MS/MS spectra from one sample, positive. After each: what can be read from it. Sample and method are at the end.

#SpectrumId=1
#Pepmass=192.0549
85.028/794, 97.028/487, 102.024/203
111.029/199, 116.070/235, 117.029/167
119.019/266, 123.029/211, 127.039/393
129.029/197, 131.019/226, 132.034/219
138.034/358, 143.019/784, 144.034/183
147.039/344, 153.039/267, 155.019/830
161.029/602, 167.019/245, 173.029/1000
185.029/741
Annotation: Mass differences fit C2H4O2 to 132.034. Small ions: 116.070 C5H10NO2+, 97.028 C5H5O2+, 85.028 C4H5O2+. Retention time: 0.3 min.

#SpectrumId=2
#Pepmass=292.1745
86.096/129 C5H12N+, 108.044/73 C6H6NO+, 123.044/253 C7H7O2+
124.047/220, 131.057/89, 139.039/480 C7H7O3+
140.042/419, 143.070/55 C7H11O3+, 147.044/78 C9H7O2+
148.047/113, 160.133/75 C8H18NO2+, 162.063/47
164.107/159 C10H14NO+, 166.058/85, 182.081/74
182.117/225 C10H16NO2+, 200.128/369 C10H18NO3+, 208.068/62
218.102/57 C9H16NO5+, 238.143/232 C13H20NO3+, 256.154/1000 C13H22NO4+
274.164/407 C13H24NO5+
Annotation: Tentative composition C13H26NO6+. (p = 0.53). Retention time: 1.9 min.

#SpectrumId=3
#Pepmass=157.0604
82.053/32, 83.060/109 C4H7N2+, 111.055/1000 C5H7N2O+
116.070/228, 157.061/374 C6H9N2O3+ precursor
Annotation: Likely O=C(O)C(O)Cc1c[nH]cn1 (C6H8N2O3, [M+H]+). Class: Azoles. (p = 0.79). Retention time: 0.3 min.
Structure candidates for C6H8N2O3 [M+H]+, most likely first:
79% O=C(O)C(O)Cc1c[nH]cn1
21% something else

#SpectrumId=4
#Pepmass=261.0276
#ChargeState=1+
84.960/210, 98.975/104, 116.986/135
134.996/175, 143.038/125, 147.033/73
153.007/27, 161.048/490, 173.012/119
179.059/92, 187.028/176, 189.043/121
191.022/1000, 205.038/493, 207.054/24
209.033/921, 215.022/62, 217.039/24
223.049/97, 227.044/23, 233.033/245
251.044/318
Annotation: Likely calcium adduct ion: CaC8H13O7+. (p = 0.77). Retention time: 1.2 min.

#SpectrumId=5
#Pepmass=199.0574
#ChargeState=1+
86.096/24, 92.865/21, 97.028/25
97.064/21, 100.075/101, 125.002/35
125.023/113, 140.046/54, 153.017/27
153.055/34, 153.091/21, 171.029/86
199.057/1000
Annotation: Small ions: 125.023 C6H5O3+. Retention time: 1.5 min.

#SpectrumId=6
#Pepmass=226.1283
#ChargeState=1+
81.034/33, 85.028/1000 C4H5O2+, 87.044/35
91.039/184 C3H7O3+, 97.028/228 C5H5O2+, 99.044/52 C5H7O2+
109.028/65 C6H5O2+, 111.044/23, 115.039/24
127.039/404 C6H7O3+, 140.034/55, 145.049/521 C6H9O4+
163.060/165 C6H11O5+, 209.128/53
Annotation: Tentatively Eleutheroside C, CCOC1OC(CO)C(O)C(O)C1O or a related isomer (C8H16O6, [M+NH4]+). Class: Organooxygen compounds. (p = 0.62). Retention time: 0.4 min.
Structure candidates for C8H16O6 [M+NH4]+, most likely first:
62% Eleutheroside C, CCOC1OC(CO)C(O)C(O)C1O
5% 5-ethoxy-2-(hydroxymethyl)oxane-3,4,5-triol, CCOC1(O)COC(CO)C(O)C1O
33% something else

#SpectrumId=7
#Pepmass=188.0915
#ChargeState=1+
83.049/30, 84.044/603 C4H6NO+, 86.060/22
96.081/145 C6H10N+, 100.076/81 C5H10NO+, 101.060/60 C5H9O2+
114.055/61 C5H8NO2+, 114.091/38, 116.070/533 C5H10NO2+
124.076/170 C7H10NO+, 128.070/65 C6H10NO2+, 142.050/131 C6H8NO3+
142.086/341 C7H12NO2+, 142.122/162, 146.081/80 C6H12NO3+
170.045/34, 170.081/1000 C8H12NO3+, 188.092/212 C8H14NO4+ precursor
Annotation: C8H14NO4+; most likely C8H13NO4 as [M+H]+. No structure assigned. Class: Carboxylic acids and derivatives. A better scan would help confirm this. (p = 0.79). Retention time: 0.4 min.

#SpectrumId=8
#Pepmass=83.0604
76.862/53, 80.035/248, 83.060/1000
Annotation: Ion formula C4H7N2+; adduct and structure open. May be an in-source fragment. Retention time: 1.3 min.

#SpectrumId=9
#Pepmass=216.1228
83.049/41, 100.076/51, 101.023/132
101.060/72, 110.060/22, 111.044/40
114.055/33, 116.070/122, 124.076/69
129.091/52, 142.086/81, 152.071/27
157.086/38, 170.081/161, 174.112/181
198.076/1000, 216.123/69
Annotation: C10H18NO4+; most likely C10H17NO4 as [M+H]+. No structure assigned. Some main peaks are unassigned, so the spectrum may be mixed. Retention time: 0.7 min.

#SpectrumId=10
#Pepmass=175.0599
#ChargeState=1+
75.044/82 C3H7O2+, 84.960/58, 87.044/22
98.060/35, 101.023/1000 C4H5O3+, 104.070/20
116.070/116, 116.079/24, 118.086/23
119.034/37, 130.097/22, 157.050/28
158.081/73, 165.043/25, 175.060/193 C7H11O5+ precursor
Annotation: Ion formula C7H11O5+; adduct and structure open. A better scan would help confirm this. (p = 0.97). Retention time: 0.4 min.
Structure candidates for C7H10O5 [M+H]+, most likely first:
25% 2-hydroxy-4-oxo-4-prop-2-enoxybutanoic acid, C=CCOC(=O)CC(O)C(=O)O
4% 2-[(4S)-2,2-dimethyl-5-oxo-1,3-dioxolan-4-yl]acetic acid, CC1(C)OC(=O)C(CC(=O)O)O1
71% something else

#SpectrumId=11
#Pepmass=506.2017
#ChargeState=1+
81.033/62 C5H5O+, 111.044/91 C6H7O2+, 123.044/173 C7H7O2+
147.044/243 C9H7O2+, 151.039/194 C8H7O3+, 165.054/111 C9H9O3+
177.054/57 C10H9O3+, 186.112/128 C9H16NO3+, 191.070/556 C11H11O3+
198.112/342 C10H16NO3+, 216.123/224 C10H18NO4+, 219.065/195 C12H11O4+
267.086/90 C13H15O6+, 288.122/87 C16H18NO4+, 300.122/136 C17H18NO4+
303.085/122 C16H15O6+, 307.117/84 C16H19O6+, 318.133/99 C17H20NO5+
336.143/419 C17H22NO6+, 354.155/97 C17H24NO7+, 488.191/1000 C25H30NO9+
506.201/665 C25H32NO10+ precursor
Annotation: C25H32NO10+; most likely C25H31NO10 as [M+H]+. No structure assigned. (p = 0.86). Retention time: 1.8 min.

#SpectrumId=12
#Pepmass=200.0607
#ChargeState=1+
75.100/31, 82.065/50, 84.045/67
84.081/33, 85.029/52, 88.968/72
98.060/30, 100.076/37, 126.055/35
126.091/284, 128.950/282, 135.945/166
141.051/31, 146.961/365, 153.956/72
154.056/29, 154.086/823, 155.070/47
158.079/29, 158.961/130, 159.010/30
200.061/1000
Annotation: Small ions: 154.086 C8H12NO2+, 126.091 C7H12NO+, 82.065 C5H8N+. Retention time: 1.1 min.

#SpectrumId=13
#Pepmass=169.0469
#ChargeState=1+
81.033/16 C5H5O+, 81.070/22 C6H9+, 85.029/14 C4H5O2+
86.964/18, 95.013/64 C5H3O2+, 97.028/29 C5H5O2+
99.890/15, 109.028/26 C6H5O2+, 109.065/67
111.044/58 C6H7O2+, 123.044/41 C7H7O2+, 123.080/32
128.020/25, 141.054/94 C7H9O3+, 150.124/18
151.039/225 C8H7O3+, 151.075/30, 169.049/1000 C8H9O4+ precursor
Annotation: C8H9O4+; most likely C8H8O4 as [M+H]+. No structure assigned. (p = 0.78). Retention time: 1.5 min.

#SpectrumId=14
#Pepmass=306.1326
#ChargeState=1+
105.070/24, 106.065/18, 114.055/24
116.070/152 C5H10NO2+, 123.044/19, 131.049/81 C9H7O+
133.065/39 C9H9O+, 145.064/17, 148.051/18
152.071/19, 161.059/157 C10H9O2+, 167.070/78 C9H11O3+
173.059/50 C11H9O2+, 175.148/16, 176.046/53
191.070/706 C11H11O3+, 193.085/41 C11H13O3+, 246.111/21
260.127/17, 270.133/29, 290.103/32 C15H16NO5+
306.133/1000 C16H20NO5+ precursor
Annotation: Tentatively nesocodin (oxo-form), COC1=CC(=CC=CN2CCCC2C(=O)O)C=C(OC)C1=O (C16H19NO5, [M+H]+). Class: Carboxylic acids and derivatives. (p = 0.62). Retention time: 1.7 min.
Structure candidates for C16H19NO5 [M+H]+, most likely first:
62% nesocodin (oxo-form), COC1=CC(=CC=CN2CCCC2C(=O)O)C=C(OC)C1=O
38% something else

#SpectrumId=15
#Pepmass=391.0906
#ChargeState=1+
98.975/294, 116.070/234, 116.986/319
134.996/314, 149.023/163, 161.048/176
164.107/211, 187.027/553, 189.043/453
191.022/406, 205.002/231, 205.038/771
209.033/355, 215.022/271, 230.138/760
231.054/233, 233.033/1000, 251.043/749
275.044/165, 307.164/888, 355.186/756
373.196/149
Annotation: Small ions: 164.107 C10H14NO+, 116.070 C5H10NO2+. Retention time: 1.1 min.

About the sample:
Instrument: Q Exactive
Method: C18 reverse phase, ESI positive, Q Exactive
Run type: standard
Material: wine stain extract
Extract: methanol-water (1:1)
Project: phase2 1000 teeth
